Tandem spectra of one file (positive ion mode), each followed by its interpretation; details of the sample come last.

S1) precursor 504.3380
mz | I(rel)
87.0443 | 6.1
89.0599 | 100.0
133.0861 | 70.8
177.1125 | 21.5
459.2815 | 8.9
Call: [M+NH4]+ of C22H46O11; best candidate, uncertain: CCOCCOCCOCCOCCOCCOCCOCCOCCOCCOCCO. Class: Organooxygen compounds. Confidence 0.64. It comes off at 164 s.
Candidates for C22H46O11 [M+NH4]+, with the chance of each: CCOCCOCCOCCOCCOCCOCCOCCOCCOCCOCCO, p=0.64; OCCOCCOCCOCCOCCCCOCCOCCOCCOCCOCCO, p=0.03; other, p=0.33
Assigned peaks: 87.0443: C4H7O2+; 89.0599: C4H9O2+; 133.0861: C6H13O3+; 177.1125: C8H17O4+; 459.2815: C20H43O11+ (loss of C2H7N)

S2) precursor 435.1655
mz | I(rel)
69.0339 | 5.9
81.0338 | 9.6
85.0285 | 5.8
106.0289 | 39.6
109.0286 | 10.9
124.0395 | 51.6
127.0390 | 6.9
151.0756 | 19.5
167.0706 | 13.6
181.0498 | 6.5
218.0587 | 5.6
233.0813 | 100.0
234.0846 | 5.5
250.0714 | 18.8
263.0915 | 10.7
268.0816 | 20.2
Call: [M+H]+ of C22H26O9; a weak lead is Ciwujiatone, COc1cc(C(=O)C2COC(c3cc(OC)c(O)c(OC)c3)C2CO)cc(OC)c1O or something close to it. Class: Furanoid lignans. This scan alone may not settle the call. Confidence 0.51. It comes off at 164 s.
Candidates for C22H26O9 [M+H]+, with the chance of each: Ciwujiatone, COc1cc(C(=O)C2COC(c3cc(OC)c(O)c(OC)c3)C2CO)cc(OC)c1O, p=0.36; other, p=0.64
Assigned peaks: 69.0339: C4H5O+; 81.0338: C5H5O+; 85.0285: C4H5O2+; 109.0286: C6H5O2+; 127.0390: C6H7O3+; 151.0756: C9H11O2+; 167.0706: C9H11O3+; 181.0498: C9H9O4+; 233.0813: C13H13O4+; 263.0915: C14H15O5+

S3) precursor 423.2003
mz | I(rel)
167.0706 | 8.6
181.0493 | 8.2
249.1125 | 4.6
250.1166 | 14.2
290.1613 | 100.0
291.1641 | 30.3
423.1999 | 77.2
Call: Tentative composition C20H32NaO8+. This scan alone may not settle the call. It comes off at 167 s.

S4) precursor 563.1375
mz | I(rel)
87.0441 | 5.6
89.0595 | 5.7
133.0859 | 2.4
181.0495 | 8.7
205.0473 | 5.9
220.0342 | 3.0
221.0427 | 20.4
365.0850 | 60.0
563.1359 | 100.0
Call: [M+Na]+ of C24H28O14; a weak lead is COc1cc(C(=O)OCC2OC(Oc3c(OC)cc(C(=O)O)cc3OC)C(O)C(O)C2O)cc(OC)c1O or something close to it. Class: Tannins. Confidence 0.62. It comes off at 168 s.
Candidates for C24H28O14 [M+Na]+, with the chance of each: COc1cc(C(=O)OCC2OC(Oc3c(OC)cc(C(=O)O)cc3OC)C(O)C(O)C2O)cc(OC)c1O, p=0.62; COc1cc(C(=O)OCC2OC(OC(=O)c3cc(OC)c(O)c(OC)c3)C(O)C(O)C2O)cc(OC)c1O, p=0.12; other, p=0.26
Assigned peaks: 87.0441: C4H7O2+; 89.0595: C4H9O2+; 133.0859: C6H13O3+; 181.0495: C9H9O4+; 205.0473: C9H10NaO4+; 221.0427: C9H10NaO5+; 365.0850: C15H18NaO9+; 563.1359: precursor

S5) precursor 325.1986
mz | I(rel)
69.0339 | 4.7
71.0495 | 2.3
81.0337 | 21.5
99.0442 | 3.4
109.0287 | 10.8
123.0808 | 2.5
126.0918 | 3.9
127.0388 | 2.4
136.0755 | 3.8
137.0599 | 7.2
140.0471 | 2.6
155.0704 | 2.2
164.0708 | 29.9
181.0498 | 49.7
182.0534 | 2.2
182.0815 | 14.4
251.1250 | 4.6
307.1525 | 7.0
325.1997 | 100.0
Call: Fragments with one fitting formula: 126.0918 C7H12NO+, 123.0808 C8H11O+, 109.0287 C6H5O2+, 99.0442 C5H7O2+, 81.0337 C5H5O+, 69.0339 C4H5O+. It comes off at 169 s.

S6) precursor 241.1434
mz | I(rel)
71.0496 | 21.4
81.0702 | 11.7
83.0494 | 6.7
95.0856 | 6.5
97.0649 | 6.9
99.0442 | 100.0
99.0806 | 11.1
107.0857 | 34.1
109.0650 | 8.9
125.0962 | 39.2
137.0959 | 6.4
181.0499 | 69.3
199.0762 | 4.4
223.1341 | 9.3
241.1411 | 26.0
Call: Ion C13H21O4+, likely [M+H]+ of C13H20O4; structure open. Confidence 0.85. It comes off at 169 s.
Candidates for C13H20O4 [M+H]+, with the chance of each: 6,6-dimethylundecane-2,5,7,10-tetrone, CC(=O)CCC(=O)C(C)(C)C(=O)CCC(C)=O (in silico), p=0.09; tridecane-2,5,9,12-tetrone, CC(=O)CCC(=O)CCCC(=O)CCC(C)=O, p=0.05; tridecane-2,5,8,12-tetrone, CC(=O)CCCC(=O)CCC(=O)CCC(C)=O, p=0.03; other, p=0.83
Assigned peaks: 71.0496: C4H7O+; 81.0702: C6H9+; 83.0494: C5H7O+; 95.0856: C7H11+; 97.0649: C6H9O+; 99.0442: C5H7O2+; 99.0806: C6H11O+; 107.0857: C8H11+; 109.0650: C7H9O+; 125.0962: C8H13O+; 137.0959: C9H13O+; 223.1341: C13H19O3+ (loss of H2O); 241.1411: precursor

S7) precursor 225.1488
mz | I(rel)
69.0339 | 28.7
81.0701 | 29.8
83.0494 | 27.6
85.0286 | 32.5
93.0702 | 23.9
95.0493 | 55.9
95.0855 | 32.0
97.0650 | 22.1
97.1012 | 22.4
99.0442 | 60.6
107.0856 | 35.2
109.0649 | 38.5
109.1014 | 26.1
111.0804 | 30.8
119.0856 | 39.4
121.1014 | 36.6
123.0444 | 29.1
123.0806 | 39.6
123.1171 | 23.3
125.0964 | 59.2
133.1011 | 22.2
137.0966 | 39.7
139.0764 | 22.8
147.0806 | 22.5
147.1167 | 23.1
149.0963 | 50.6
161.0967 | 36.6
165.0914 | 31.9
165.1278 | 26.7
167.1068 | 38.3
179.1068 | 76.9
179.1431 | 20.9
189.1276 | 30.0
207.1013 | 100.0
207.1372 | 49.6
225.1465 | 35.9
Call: Ion C13H21O3+, likely [M+H]+ of C13H20O3; structure open. Confidence 0.89. It comes off at 171 s.
Assigned peaks: 69.0339: C4H5O+; 81.0701: C6H9+; 83.0494: C5H7O+; 85.0286: C4H5O2+; 93.0702: C7H9+; 95.0493: C6H7O+; 95.0855: C7H11+; 97.0650: C6H9O+; 97.1012: C7H13+; 99.0442: C5H7O2+; 107.0856: C8H11+; 109.0649: C7H9O+; 109.1014: C8H13+; 111.0804: C7H11O+; 119.0856: C9H11+; 121.1014: C9H13+; 123.0444: C7H7O2+; 123.0806: C8H11O+; 123.1171: C9H15+; 125.0964: C8H13O+; 133.1011: C10H13+ (loss of C3H8O3); 137.0966: C9H13O+ (loss of C4H8O2); 139.0764: C8H11O2+ (loss of C5H10O); 147.0806: C10H11O+ (loss of C3H10O2); 147.1167: C11H15+ (loss of C2H6O3); 149.0963: C10H13O+ (loss of C3H8O2); 161.0967: C11H13O+ (loss of C2H8O2); 165.0914: C10H13O2+ (loss of C3H8O); 165.1278: C11H17O+ (loss of C2H4O2); 167.1068: C10H15O2+ (loss of C3H6O); 179.1068: C11H15O2+ (loss of C2H6O); 179.1431: C12H19O+ (loss of CH2O2); 189.1276: C13H17O+ (loss of 2 H2O); 225.1465: precursor

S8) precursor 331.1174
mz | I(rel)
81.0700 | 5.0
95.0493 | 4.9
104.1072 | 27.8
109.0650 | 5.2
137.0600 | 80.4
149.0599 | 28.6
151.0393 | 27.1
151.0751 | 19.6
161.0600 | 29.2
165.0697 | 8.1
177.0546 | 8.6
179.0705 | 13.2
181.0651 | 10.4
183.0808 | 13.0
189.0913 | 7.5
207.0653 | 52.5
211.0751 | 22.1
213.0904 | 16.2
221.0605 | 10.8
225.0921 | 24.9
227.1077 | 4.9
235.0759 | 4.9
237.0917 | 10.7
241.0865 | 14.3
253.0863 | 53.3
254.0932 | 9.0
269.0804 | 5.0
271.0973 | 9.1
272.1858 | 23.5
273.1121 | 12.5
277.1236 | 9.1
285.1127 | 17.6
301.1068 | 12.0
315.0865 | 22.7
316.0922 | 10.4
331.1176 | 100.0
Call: Ion C18H19O6+, likely [M+H]+ of C18H18O6; structure open. Confidence 0.73. It comes off at 174 s.
Assigned peaks: 81.0700: C6H9+; 95.0493: C6H7O+; 109.0650: C7H9O+; 137.0600: C8H9O2+; 149.0599: C9H9O2+; 151.0393: C8H7O3+; 151.0751: C9H11O2+; 161.0600: C10H9O2+; 165.0697: C13H9+; 177.0546: C10H9O3+; 179.0705: C10H11O3+; 181.0651: C13H9O+; 183.0808: C13H11O+; 189.0913: C12H13O2+; 207.0653: C11H11O4+; 211.0751: C14H11O2+; 213.0904: C14H13O2+; 221.0605: C15H9O2+; 225.0921: C15H13O2+; 227.1077: C15H15O2+; 235.0759: C16H11O2+ (loss of C2H8O4); 237.0917: C16H13O2+ (loss of C2H6O4); 241.0865: C15H13O3+ (loss of C3H6O3); 253.0863: C16H13O3+ (loss of C2H6O3); 254.0932: C16H14O3+•; 269.0804: C16H13O4+ (loss of C2H6O2); 271.0973: C16H15O4+ (loss of C2H4O2); 273.1121: C16H17O4+ (loss of C2H2O2); 285.1127: C17H17O4+ (loss of CH2O2); 301.1068: C17H17O5+ (loss of CH2O); 315.0865: C17H15O6+ (loss of CH4); 331.1176: precursor

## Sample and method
Species: Homo sapiens
Instrument: Q Exactive
Study design: Study assesses how swabs used for collecting fecal samples affect LC-MS metabolomics. Swab types S1, S2 and S3 were extracted with water, ethanol or methanol at different concentrations, alongside swab-free blanks and fecal dilution series.
Preparation in this study: Swabs extracted with 100% water, 50% or 90% ethanol, or 50% or 90% methanol; C18 reversed-phase UHPLC, Q Exactive, positive mode LC-MS/MS.
Run details: swab type: S2; material: feces; method: C18 RP-UHPLC Q Exactive positive; extract: 50% ethanol
Data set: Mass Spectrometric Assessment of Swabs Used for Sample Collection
